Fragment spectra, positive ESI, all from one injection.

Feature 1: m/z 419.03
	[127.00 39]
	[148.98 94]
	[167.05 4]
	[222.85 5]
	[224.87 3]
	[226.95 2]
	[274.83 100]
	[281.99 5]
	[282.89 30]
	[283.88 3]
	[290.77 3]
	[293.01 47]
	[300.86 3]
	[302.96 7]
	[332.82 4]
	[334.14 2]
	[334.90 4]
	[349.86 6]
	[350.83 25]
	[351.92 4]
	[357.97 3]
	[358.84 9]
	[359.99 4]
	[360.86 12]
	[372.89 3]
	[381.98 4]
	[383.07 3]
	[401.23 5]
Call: Reads as inorganic or metal-containing ion. (p = 0.65). Retention 62.2 min.

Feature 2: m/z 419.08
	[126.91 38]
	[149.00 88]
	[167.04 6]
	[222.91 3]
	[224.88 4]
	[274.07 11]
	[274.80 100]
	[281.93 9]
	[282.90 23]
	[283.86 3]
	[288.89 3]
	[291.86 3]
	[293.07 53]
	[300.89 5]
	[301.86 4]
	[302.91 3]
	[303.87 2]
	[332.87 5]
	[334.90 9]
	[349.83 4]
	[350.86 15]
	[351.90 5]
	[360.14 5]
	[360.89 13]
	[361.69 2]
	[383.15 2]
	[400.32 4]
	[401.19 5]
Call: Reads as inorganic or metal-containing ion. (p = 0.65). Retention 60.2 min.

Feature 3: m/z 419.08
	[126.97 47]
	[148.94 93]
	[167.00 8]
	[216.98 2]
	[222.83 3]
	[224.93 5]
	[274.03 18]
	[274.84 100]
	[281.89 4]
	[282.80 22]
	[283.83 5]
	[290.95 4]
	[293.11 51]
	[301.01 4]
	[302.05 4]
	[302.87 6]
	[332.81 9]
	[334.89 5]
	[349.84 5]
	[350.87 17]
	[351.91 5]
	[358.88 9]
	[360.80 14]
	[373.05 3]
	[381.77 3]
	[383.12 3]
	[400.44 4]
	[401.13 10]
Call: Reads as inorganic or metal-containing ion. (p = 0.65). Retention 62.3 min.

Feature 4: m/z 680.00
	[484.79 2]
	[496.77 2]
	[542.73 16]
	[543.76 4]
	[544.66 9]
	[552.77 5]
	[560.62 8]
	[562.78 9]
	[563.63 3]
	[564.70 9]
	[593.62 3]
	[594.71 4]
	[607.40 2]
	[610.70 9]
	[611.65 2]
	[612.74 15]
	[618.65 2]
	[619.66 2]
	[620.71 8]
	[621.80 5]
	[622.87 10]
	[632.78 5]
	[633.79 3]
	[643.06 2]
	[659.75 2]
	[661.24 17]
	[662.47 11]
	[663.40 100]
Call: Reads as inorganic or metal-containing ion. (p = 0.65). Retention 61.4 min.

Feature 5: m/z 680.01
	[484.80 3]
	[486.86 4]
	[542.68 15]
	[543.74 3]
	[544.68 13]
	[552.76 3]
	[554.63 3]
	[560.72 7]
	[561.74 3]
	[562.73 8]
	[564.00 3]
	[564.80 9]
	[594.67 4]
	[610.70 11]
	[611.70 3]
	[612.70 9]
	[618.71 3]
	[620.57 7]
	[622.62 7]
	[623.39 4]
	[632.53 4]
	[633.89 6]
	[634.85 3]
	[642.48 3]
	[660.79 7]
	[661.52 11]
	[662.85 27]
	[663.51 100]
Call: Reads as inorganic or metal-containing ion. (p = 0.65). Retention 62.4 min.

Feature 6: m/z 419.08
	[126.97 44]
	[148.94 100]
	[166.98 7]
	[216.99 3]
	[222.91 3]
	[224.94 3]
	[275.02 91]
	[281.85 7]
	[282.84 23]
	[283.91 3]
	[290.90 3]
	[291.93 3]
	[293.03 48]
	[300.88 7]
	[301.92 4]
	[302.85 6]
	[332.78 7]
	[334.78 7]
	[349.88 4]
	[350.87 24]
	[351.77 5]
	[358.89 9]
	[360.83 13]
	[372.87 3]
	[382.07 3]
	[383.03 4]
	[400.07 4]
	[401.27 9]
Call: Reads as inorganic or metal-containing ion. (p = 0.65). Retention 60.9 min.

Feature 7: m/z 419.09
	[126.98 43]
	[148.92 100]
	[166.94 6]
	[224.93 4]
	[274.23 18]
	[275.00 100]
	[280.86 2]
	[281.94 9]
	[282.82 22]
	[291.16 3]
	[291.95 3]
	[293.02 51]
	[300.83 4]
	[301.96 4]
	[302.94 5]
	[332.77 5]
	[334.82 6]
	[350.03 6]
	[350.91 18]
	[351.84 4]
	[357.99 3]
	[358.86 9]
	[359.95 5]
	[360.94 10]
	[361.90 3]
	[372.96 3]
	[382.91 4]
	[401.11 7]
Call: Reads as inorganic or metal-containing ion. (p = 0.65). Retention 61.2 min.

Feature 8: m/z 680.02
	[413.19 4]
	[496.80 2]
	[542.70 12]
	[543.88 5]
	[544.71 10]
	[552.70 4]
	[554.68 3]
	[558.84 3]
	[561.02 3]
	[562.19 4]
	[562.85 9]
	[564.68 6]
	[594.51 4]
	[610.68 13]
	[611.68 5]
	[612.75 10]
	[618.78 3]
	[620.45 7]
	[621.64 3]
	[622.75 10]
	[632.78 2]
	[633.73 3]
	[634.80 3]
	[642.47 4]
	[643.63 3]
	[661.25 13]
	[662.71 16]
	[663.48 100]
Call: Reads as inorganic or metal-containing ion. (p = 0.65). Retention 60.6 min.

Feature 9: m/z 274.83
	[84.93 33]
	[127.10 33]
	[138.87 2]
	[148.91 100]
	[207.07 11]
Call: Reads as inorganic or metal-containing ion. (p = 0.65). Retention 61.5 min.

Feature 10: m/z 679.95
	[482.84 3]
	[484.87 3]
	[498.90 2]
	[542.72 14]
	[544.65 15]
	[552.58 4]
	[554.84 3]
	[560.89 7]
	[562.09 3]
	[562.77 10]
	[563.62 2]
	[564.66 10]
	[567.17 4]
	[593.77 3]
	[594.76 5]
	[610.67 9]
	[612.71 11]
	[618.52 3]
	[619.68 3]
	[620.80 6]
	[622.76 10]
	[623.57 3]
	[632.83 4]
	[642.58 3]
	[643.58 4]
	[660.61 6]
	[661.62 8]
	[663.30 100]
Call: Reads as inorganic or metal-containing ion. (p = 0.65). Retention 61.1 min.

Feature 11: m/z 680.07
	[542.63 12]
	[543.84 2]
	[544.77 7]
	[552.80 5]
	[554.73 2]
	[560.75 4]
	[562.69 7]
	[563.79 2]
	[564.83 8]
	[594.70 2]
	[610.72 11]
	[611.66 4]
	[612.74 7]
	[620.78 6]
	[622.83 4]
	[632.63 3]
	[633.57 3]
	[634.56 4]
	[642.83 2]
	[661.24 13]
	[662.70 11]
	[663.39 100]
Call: Reads as inorganic or metal-containing ion. (p = 0.65). Retention 62.5 min.

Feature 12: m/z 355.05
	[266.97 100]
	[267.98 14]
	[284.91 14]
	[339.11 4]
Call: Reads as inorganic or metal-containing ion. (p = 0.65). Retention 61.5 min.

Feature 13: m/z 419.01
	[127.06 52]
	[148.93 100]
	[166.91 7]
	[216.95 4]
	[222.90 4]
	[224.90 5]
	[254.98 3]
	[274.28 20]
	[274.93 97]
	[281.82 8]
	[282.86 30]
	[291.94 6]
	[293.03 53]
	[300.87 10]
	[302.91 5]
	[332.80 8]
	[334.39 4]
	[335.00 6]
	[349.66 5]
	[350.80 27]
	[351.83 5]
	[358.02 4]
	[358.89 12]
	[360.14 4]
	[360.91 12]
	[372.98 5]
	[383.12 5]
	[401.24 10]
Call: Reads as inorganic or metal-containing ion. (p = 0.65). Retention 61.1 min.

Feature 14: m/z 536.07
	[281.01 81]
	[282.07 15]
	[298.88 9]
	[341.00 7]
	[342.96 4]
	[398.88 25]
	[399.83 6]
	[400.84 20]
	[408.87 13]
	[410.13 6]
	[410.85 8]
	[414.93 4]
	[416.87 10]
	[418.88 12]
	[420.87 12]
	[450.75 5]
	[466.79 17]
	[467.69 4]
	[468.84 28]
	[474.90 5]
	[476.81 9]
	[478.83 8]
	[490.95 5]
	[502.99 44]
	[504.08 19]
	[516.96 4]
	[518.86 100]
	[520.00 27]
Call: Reads as inorganic or metal-containing ion. (p = 0.65). Retention 61.8 min.

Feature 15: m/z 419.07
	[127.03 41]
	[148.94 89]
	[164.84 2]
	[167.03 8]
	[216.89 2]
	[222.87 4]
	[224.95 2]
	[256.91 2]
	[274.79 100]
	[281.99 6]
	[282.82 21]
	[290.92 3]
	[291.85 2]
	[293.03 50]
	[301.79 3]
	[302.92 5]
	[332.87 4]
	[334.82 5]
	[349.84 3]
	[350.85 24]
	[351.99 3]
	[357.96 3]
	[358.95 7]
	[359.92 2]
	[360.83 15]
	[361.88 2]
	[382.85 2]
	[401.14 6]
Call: Reads as inorganic or metal-containing ion. (p = 0.65). Retention 61.0 min.

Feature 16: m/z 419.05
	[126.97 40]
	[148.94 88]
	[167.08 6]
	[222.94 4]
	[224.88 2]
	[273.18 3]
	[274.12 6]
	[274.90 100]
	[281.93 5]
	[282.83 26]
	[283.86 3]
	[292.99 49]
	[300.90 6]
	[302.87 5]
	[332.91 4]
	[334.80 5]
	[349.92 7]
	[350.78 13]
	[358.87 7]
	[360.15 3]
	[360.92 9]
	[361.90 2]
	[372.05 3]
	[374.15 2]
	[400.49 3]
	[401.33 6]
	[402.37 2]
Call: Reads as inorganic or metal-containing ion. (p = 0.65). Retention 62.4 min.

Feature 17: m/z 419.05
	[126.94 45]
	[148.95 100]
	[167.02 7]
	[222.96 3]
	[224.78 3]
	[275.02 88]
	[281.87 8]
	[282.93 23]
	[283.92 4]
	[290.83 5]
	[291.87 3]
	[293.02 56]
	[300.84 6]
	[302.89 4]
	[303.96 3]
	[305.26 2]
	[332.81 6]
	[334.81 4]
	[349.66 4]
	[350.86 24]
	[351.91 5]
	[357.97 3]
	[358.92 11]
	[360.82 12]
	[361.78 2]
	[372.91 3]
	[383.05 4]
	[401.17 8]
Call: Reads as inorganic or metal-containing ion. (p = 0.65). Retention 60.1 min.

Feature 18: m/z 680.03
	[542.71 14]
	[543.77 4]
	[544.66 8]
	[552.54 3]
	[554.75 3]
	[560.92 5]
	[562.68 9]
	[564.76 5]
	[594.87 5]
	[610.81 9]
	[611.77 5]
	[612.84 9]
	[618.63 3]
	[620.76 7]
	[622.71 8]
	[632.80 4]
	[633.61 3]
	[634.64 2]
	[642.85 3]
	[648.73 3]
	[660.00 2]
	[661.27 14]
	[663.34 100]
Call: Reads as inorganic or metal-containing ion. (p = 0.65). Retention 60.1 min.

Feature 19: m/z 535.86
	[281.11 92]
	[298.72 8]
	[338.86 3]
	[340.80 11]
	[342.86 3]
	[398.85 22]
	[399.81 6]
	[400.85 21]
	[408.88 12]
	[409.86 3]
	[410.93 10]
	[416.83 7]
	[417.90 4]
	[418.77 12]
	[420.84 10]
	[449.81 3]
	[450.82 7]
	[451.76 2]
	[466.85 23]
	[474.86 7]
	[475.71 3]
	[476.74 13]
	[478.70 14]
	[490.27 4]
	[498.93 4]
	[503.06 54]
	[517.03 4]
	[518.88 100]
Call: Reads as inorganic or metal-containing ion. (p = 0.65). Retention 61.1 min.

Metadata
Species: Pelagomonas sp.
Acquired on: LTQ XL
Preparation in this study: Total lipid extracts of phytoplankton cultures analysed by LC-MS on an LTQ XL in positive ion mode.
Strain: CCMP1756
Medium: iron-free medium
Extract: total lipid extract
Method: LTQ XL, positive mode
Project: Eukaryotic marine phytoplankton cultures total lipid extracts positive mode
Accession: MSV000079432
